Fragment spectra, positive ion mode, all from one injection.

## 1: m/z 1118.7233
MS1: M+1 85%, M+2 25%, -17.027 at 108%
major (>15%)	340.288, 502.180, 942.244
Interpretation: Best ion formula, uncertain: C60H96N9O11+. Another ion of the same compound would help confirm this. Eluted at 17.4 min. Collision energy 35.

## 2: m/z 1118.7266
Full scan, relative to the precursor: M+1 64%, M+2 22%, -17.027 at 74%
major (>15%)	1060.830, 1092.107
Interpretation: Best ion formula, uncertain: C60H96N9O11+. Another ion of the same compound would help confirm this. Some main peaks are unassigned, so the spectrum may be mixed. Eluted at 18.1 min. Collision energy 35.

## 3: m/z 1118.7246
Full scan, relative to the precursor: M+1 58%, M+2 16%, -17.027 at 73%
major (>15%)	716.308 [C40H46NO11+]
minor (<15%)	1100.079
Interpretation: [M+NH4]+ of C60H92N8O11; a weak lead is Aureobasidin A, CCC(C)C1NC(=O)C2CCCN2C(=O)C(Cc2ccccc2)N(C)C(=O)C(Cc2ccccc2)NC(=O)C(C(C)C)N(C)C(=O)C(C(C)CC)OC(=O)C(C(C)(C)O)N(C)C(=O)C(CC(C)C)NC(=O)C(C(C)C)N(C)C1=O or something close to it. Another ion of the same compound would help confirm this. Eluted at 19.4 min. Collision energy 35.

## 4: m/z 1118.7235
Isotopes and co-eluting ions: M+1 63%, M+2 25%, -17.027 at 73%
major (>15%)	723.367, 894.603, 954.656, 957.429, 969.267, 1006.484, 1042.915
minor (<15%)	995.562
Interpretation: Best ion formula, uncertain: C60H96N9O11+. Another ion of the same compound would help confirm this. Some main peaks are unassigned, so the spectrum may be mixed. Eluted at 19.5 min. Collision energy 35.

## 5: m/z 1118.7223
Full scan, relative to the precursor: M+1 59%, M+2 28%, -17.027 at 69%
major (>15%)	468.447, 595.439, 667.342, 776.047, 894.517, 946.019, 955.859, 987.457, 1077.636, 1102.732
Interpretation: Best ion formula, uncertain: C60H96N9O11+. Another ion of the same compound would help confirm this. Some main peaks are unassigned, so the spectrum may be mixed. Eluted at 20.3 min. Collision energy 35.

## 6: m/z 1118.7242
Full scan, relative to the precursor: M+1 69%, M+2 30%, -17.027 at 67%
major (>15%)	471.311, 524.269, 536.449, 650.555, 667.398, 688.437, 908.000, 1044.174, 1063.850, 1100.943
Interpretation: Best ion formula, uncertain: C60H96N9O11+. Another ion of the same compound would help confirm this. Some main peaks are unassigned, so the spectrum may be mixed. Eluted at 21.5 min. Collision energy 35.

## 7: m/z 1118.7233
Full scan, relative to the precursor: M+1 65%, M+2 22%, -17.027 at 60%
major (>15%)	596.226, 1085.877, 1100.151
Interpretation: Best ion formula, uncertain: C60H96N9O11+. Another ion of the same compound would help confirm this. Some main peaks are unassigned, so the spectrum may be mixed. Eluted at 21.8 min. Collision energy 35.

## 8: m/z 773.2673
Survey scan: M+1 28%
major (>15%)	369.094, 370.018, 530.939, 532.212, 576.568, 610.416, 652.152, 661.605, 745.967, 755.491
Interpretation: Best ion formula, uncertain: C34H46NO19+. What was isolated is the M+1 isotope of that ion. Eluted at 23.3 min. Collision energy 35.

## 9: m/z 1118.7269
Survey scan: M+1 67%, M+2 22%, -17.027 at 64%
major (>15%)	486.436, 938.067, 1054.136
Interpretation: Best ion formula, uncertain: C60H96N9O11+. Another ion of the same compound would help confirm this. Some main peaks are unassigned, so the spectrum may be mixed. Eluted at 23.4 min. Collision energy 35.

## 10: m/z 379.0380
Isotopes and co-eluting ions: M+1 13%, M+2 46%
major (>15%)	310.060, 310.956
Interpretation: Reads as inorganic or metal-containing ion. This scan alone may not settle the call. Eluted at 23.8 min. Collision energy 35.

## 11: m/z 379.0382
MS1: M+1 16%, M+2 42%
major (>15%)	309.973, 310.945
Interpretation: Reads as inorganic or metal-containing ion. This scan alone may not settle the call. Eluted at 24.0 min. Collision energy 35.

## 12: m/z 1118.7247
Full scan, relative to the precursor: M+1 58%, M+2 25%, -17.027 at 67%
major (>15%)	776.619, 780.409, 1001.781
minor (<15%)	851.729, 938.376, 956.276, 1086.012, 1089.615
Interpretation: Best ion formula, uncertain: C60H96N9O11+. Another ion of the same compound would help confirm this. Some main peaks are unassigned, so the spectrum may be mixed. Eluted at 24.1 min. Collision energy 35.

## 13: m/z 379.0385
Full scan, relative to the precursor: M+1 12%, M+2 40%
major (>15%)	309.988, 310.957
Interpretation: Reads as inorganic or metal-containing ion. This scan alone may not settle the call. Eluted at 24.8 min. Collision energy 35.

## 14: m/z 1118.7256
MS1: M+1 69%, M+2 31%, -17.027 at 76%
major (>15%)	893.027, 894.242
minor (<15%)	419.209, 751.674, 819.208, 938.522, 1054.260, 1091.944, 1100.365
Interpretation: Best ion formula, uncertain: C60H96N9O11+. Another ion of the same compound would help confirm this. Some main peaks are unassigned, so the spectrum may be mixed. Eluted at 24.9 min. Collision energy 35.

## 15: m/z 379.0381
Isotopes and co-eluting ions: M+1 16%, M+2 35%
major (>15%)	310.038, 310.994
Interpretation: Reads as inorganic or metal-containing ion. This scan alone may not settle the call. Eluted at 25.5 min. Collision energy 35.

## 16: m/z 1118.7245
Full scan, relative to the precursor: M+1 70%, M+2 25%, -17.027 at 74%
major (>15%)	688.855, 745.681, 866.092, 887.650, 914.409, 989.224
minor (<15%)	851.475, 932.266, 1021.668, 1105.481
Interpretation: Best ion formula, uncertain: C60H96N9O11+. Another ion of the same compound would help confirm this. Some main peaks are unassigned, so the spectrum may be mixed. Eluted at 26.2 min. Collision energy 35.

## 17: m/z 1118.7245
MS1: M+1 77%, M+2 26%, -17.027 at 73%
major (>15%)	682.477, 759.335, 819.430 [C43H59N6O10+], 893.799, 894.662, 1037.930, 1074.470
minor (<15%)	578.370, 804.152, 1006.793
Interpretation: Best ion formula, uncertain: C60H96N9O11+. Another ion of the same compound would help confirm this. Eluted at 27.1 min. Collision energy 35.

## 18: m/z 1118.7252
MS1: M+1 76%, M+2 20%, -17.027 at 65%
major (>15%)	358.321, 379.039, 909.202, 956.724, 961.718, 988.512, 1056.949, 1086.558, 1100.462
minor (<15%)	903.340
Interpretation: Best ion formula, uncertain: C60H96N9O11+. Another ion of the same compound would help confirm this. Some main peaks are unassigned, so the spectrum may be mixed. Eluted at 28.1 min. Collision energy 35.

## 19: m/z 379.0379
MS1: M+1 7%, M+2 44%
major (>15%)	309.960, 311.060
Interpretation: Reads as inorganic or metal-containing ion. This scan alone may not settle the call. Eluted at 28.2 min. Collision energy 35.

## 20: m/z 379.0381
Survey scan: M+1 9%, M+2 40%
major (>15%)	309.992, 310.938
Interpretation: Reads as inorganic or metal-containing ion. This scan alone may not settle the call. Eluted at 28.5 min. Collision energy 35.

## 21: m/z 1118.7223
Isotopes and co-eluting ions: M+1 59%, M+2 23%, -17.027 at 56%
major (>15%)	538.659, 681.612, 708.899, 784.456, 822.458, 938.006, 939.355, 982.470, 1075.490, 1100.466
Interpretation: Best ion formula, uncertain: C60H96N9O11+. Another ion of the same compound would help confirm this. Some main peaks are unassigned, so the spectrum may be mixed. Eluted at 28.9 min. Collision energy 35.

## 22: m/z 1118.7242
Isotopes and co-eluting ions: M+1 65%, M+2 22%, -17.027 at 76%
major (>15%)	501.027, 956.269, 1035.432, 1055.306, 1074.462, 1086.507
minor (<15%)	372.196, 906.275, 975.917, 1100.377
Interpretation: Best ion formula, uncertain: C60H96N9O11+. Another ion of the same compound would help confirm this. Some main peaks are unassigned, so the spectrum may be mixed. Eluted at 29.6 min. Collision energy 35.

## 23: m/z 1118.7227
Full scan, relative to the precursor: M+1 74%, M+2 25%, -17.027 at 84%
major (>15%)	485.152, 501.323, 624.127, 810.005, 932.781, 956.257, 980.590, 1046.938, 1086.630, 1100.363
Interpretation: Best ion formula, uncertain: C60H96N9O11+. Another ion of the same compound would help confirm this. Some main peaks are unassigned, so the spectrum may be mixed. Eluted at 30.6 min. Collision energy 35.

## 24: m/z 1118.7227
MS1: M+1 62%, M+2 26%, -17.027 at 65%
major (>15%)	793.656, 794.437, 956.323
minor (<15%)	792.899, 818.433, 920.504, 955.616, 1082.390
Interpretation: Best ion formula, uncertain: C60H96N9O11+. Another ion of the same compound would help confirm this. Some main peaks are unassigned, so the spectrum may be mixed. Eluted at 32.3 min. Collision energy 35.

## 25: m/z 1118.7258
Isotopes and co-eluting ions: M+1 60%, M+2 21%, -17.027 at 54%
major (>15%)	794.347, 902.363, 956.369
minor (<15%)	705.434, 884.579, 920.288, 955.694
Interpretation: Best ion formula, uncertain: C60H96N9O11+. Another ion of the same compound would help confirm this. Some main peaks are unassigned, so the spectrum may be mixed. Eluted at 33.7 min. Collision energy 35.

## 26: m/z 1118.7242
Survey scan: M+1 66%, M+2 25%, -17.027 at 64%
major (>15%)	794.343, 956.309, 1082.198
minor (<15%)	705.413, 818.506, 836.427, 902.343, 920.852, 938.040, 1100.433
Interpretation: Best ion formula, uncertain: C60H96N9O11+. Another ion of the same compound would help confirm this. Some main peaks are unassigned, so the spectrum may be mixed. Eluted at 34.5 min. Collision energy 35.

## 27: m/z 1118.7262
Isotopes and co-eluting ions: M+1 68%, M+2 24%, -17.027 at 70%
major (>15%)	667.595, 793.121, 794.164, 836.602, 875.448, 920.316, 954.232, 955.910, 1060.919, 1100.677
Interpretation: Best ion formula, uncertain: C60H96N9O11+. Another ion of the same compound would help confirm this. Some main peaks are unassigned, so the spectrum may be mixed. Eluted at 35.1 min. Collision energy 35.

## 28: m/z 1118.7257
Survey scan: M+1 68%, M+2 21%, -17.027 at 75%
major (>15%)	488.251, 834.427 [C44H60N5O11+], 962.202
Interpretation: Best ion formula, uncertain: C60H96N9O11+. Another ion of the same compound would help confirm this. Eluted at 35.4 min. Collision energy 35.

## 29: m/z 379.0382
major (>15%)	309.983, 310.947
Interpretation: Reads as inorganic or metal-containing ion. This scan alone may not settle the call. Eluted at 36.1 min. Collision energy 35.

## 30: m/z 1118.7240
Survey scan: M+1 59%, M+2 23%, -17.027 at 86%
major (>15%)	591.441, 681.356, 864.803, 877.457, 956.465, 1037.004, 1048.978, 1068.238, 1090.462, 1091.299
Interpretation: Best ion formula, uncertain: C60H96N9O11+. Another ion of the same compound would help confirm this. Some main peaks are unassigned, so the spectrum may be mixed. Eluted at 36.4 min. Collision energy 35.

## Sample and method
Study organism: Brassica oleracea var. capitata
Acquired on: LTQ-FT (Thermo Fisher Scientific)
Sample: cultivar: Kanroku; tissue: leaf; organism: Brassica oleracea var. capitata
Title: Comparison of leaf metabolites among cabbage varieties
